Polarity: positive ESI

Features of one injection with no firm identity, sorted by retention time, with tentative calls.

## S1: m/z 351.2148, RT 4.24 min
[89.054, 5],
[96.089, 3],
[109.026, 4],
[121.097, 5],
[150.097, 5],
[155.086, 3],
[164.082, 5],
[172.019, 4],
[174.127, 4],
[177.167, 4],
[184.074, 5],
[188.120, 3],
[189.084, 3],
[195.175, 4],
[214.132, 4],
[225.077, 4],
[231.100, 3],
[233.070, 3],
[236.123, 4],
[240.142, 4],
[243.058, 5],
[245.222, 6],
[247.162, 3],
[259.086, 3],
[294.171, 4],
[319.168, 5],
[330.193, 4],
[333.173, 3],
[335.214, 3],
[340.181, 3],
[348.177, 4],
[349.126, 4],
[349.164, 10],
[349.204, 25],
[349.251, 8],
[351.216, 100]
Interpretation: Best ion formula, uncertain: C20H31O5+. A better scan would help confirm this.

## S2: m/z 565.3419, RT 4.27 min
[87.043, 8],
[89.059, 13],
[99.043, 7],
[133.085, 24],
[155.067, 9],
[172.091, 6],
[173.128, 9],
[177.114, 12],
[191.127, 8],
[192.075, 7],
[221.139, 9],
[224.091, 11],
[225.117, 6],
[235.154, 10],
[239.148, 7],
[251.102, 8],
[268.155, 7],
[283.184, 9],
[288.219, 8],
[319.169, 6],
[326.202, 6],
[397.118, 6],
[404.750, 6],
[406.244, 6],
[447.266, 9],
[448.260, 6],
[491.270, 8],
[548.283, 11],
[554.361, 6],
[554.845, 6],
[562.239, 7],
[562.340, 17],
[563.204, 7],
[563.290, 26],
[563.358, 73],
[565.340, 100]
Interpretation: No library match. Formula: undetermined. Small ions: 173.128 C8H17N2O2+, 89.059 C4H9O2+, 87.043 C4H7O2+. Commonly read as 89.059 (polyethylene glycol unit), though other structures fit.

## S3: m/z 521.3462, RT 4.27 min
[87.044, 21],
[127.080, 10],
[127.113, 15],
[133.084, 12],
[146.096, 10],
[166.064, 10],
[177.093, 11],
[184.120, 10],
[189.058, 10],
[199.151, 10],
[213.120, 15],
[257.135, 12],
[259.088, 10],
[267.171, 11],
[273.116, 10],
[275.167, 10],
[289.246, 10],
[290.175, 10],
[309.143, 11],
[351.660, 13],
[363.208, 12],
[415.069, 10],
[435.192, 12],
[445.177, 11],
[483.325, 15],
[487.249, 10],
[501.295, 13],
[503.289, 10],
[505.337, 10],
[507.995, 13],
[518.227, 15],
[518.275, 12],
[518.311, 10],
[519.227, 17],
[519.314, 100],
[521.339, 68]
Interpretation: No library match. Formula: undetermined. Small ions: 146.096 C10H12N+, 87.044 C4H7O2+.

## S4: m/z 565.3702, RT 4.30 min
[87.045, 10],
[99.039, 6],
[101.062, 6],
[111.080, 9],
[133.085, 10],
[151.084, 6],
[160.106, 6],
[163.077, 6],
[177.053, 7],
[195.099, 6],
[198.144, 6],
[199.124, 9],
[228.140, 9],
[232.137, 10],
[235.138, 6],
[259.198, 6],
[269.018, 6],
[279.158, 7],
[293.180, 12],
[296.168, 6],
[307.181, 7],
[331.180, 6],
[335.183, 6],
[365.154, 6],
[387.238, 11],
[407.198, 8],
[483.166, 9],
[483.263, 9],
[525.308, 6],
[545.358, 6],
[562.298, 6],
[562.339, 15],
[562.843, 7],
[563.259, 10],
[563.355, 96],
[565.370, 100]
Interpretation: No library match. Formula: undetermined. Small ions: 111.080 C7H11O+.

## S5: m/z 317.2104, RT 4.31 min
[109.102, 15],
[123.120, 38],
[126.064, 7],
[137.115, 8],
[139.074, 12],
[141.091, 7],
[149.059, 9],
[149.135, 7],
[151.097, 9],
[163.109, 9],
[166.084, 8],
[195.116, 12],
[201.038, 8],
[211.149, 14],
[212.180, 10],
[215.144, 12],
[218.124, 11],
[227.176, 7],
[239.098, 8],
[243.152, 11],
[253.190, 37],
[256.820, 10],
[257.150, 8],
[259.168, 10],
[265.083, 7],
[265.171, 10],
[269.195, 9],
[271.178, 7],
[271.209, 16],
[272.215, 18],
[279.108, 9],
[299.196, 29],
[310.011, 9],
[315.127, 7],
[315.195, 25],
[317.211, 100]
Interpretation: Best ion formula, uncertain: C20H29O3+.

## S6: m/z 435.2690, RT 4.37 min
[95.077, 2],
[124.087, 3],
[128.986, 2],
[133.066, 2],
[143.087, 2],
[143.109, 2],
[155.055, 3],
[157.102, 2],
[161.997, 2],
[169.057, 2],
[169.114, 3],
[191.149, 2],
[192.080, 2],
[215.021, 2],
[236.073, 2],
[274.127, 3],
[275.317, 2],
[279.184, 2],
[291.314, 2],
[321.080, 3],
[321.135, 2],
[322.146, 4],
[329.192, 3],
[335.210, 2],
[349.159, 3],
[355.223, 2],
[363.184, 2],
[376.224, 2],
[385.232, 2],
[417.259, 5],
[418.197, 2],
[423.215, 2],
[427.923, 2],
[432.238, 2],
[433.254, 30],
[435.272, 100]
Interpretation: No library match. Ranked ion formulas (unconfirmed): C20H39N2O8+ (score 0.36, explains 56%). Precursor loses H2O to 417.259.

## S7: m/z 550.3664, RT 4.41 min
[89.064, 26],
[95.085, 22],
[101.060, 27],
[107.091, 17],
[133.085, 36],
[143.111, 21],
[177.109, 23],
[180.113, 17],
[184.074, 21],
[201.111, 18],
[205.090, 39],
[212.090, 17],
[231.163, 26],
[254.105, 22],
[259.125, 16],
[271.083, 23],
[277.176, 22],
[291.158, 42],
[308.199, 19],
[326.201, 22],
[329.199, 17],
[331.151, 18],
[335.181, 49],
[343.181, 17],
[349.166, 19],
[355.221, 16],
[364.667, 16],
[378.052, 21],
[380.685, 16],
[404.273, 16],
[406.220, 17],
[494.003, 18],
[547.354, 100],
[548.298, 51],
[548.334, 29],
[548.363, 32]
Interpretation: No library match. Formula: undetermined. Small ions: 101.060 C5H9O2+, 95.085 C7H11+.

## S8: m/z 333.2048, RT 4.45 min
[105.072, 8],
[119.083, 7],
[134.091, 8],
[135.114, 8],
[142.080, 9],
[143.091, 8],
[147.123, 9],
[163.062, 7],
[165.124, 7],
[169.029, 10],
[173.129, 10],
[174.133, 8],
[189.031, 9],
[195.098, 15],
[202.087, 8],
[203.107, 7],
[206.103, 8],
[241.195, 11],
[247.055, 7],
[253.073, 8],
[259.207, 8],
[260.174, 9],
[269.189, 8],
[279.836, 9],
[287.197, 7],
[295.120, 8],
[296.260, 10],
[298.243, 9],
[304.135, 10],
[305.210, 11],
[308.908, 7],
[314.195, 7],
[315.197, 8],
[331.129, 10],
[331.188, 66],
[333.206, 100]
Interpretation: Composition C20H29O4+; not identified further. A better scan would help confirm this.

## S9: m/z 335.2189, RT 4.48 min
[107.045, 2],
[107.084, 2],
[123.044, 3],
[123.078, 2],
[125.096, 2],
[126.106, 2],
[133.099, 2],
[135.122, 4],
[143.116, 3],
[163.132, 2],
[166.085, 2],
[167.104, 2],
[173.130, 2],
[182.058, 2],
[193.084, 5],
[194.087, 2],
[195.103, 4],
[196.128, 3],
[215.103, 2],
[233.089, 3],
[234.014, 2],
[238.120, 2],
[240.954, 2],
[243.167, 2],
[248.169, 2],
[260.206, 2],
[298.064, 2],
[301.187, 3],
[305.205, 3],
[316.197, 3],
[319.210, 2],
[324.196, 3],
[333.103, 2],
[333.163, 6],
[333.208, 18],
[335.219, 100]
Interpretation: Best ion formula, uncertain: C18H32NaO4+. A better scan would help confirm this.

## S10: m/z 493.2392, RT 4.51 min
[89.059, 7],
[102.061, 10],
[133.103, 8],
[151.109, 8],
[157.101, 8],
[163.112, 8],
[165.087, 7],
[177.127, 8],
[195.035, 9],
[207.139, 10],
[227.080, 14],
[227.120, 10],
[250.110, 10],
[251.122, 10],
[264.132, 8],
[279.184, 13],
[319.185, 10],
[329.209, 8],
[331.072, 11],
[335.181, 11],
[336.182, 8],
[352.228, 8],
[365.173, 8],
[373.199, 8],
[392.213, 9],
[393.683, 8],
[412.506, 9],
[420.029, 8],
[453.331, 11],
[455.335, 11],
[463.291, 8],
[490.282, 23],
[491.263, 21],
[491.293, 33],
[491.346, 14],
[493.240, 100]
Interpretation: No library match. Formula: undetermined. Small ions: 157.101 C12H13+, 89.059 C4H9O2+. Commonly read as 89.059 (polyethylene glycol unit), though other structures fit.

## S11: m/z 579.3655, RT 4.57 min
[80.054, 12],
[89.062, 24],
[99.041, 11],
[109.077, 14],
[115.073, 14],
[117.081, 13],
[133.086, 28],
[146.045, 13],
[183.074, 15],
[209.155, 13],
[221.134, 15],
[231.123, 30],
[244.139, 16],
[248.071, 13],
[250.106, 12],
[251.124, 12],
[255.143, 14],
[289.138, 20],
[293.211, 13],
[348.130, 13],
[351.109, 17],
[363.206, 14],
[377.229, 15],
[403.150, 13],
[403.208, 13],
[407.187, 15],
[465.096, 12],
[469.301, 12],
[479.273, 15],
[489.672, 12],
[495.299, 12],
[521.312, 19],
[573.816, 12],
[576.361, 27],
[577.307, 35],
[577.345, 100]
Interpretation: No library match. Formula: undetermined. Small ions: 133.086 C6H13O3+, 109.077 C6H9N2+. Commonly read as 133.086 (polyethylene glycol unit), though other structures fit.

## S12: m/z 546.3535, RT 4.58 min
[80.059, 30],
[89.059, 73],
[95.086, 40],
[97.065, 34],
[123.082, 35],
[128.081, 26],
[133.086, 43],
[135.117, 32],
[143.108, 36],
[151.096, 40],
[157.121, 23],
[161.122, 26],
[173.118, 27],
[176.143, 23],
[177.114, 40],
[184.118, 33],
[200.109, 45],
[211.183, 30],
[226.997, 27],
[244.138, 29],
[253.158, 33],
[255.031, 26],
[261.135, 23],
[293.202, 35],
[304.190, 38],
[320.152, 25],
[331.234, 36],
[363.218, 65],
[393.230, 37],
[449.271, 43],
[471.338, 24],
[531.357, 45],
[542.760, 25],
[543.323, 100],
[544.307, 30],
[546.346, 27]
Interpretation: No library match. Formula: undetermined. Small ions: 135.117 C10H15+, 133.086 C6H13O3+, 128.081 C5H10N3O+, 97.065 C6H9O+, 89.059 C4H9O2+. Commonly read as 133.086 (polyethylene glycol unit), 89.059 (polyethylene glycol unit), though other structures fit.

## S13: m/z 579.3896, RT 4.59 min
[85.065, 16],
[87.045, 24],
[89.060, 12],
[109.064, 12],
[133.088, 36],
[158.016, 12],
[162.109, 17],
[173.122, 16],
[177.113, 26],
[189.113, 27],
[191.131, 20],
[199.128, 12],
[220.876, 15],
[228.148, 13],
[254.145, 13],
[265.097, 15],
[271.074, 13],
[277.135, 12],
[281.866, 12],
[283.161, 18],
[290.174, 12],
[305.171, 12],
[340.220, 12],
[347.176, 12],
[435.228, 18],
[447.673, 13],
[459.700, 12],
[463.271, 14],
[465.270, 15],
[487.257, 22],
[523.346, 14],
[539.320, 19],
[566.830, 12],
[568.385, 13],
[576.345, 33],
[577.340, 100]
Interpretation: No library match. Formula: undetermined. Small ions: 89.060 C4H9O2+, 85.065 C5H9O+.

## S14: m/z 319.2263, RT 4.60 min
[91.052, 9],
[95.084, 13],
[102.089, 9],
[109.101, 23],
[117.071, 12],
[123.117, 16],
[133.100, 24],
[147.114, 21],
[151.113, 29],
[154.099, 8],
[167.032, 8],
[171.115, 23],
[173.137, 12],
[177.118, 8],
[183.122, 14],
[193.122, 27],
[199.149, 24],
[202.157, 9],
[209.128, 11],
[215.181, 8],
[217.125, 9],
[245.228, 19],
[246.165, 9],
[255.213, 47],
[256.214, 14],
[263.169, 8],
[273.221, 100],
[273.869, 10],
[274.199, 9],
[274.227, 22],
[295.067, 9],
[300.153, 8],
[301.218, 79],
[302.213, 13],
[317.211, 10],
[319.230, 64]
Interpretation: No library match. Formula: undetermined. Precursor loses CH2O2 to 273.221. Small ions: 133.100 C10H13+, 123.117 C9H15+, 109.101 C8H13+.

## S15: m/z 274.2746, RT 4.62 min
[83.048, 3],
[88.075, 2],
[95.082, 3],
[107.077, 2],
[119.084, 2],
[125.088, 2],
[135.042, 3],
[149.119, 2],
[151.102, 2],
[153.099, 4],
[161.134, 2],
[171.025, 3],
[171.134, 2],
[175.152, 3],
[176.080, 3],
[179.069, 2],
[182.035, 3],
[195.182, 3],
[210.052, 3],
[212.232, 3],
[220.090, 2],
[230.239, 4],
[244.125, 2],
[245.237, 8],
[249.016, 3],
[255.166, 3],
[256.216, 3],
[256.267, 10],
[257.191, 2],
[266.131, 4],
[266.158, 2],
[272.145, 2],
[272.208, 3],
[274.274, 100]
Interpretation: Best ion formula, uncertain: C16H36NO2+.

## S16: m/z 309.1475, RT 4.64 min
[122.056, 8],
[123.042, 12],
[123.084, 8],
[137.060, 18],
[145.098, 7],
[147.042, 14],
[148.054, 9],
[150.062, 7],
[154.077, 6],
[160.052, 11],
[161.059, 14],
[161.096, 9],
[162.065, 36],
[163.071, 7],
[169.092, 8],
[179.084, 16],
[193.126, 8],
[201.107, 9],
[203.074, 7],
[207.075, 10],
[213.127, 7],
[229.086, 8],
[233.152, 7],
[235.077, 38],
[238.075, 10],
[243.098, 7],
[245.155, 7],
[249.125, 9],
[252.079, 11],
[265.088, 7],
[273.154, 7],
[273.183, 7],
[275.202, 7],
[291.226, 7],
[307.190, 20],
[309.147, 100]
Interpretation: Composition C20H21O3+; not identified further. A better scan would help confirm this.
